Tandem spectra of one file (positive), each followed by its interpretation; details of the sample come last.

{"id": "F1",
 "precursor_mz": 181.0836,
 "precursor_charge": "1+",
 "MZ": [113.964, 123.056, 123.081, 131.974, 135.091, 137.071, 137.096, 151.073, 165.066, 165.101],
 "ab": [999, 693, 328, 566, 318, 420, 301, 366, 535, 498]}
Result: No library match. Formula: undetermined. Neutral losses: CH2O to 151.073. Low-mass fragments fit 137.071 C7H9N2O+, 123.056 C6H7N2O+. Eluted at 7.6 min.

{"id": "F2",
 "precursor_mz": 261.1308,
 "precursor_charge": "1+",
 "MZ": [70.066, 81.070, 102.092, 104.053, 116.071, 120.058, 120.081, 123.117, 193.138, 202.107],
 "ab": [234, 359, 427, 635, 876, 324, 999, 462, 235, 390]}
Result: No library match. Formula: undetermined. Low-mass fragments fit 123.117 C9H15+, 120.081 C8H10N+, 116.071 C5H10NO2+, 102.092 C5H12NO+, 81.070 C6H9+. Possible markers: 120.081 (phenylalanine immonium). Eluted at 7.6 min.

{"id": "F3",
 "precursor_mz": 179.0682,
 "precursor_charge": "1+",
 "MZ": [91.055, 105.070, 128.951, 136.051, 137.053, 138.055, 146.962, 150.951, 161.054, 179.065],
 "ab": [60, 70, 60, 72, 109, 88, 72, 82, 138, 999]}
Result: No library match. Formula: undetermined. Low-mass fragments fit 138.055 C7H8NO2+, 136.051 C6H6N3O+. Eluted at 7.7 min.

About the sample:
Organisms in the study include: Fungi, Bacteria, Eukaryota
Preparation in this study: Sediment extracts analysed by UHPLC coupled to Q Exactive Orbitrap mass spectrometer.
Sample: method: UHPLC Q Exactive Orbitrap; material: ocean sediment
Study: Ocean Sediments
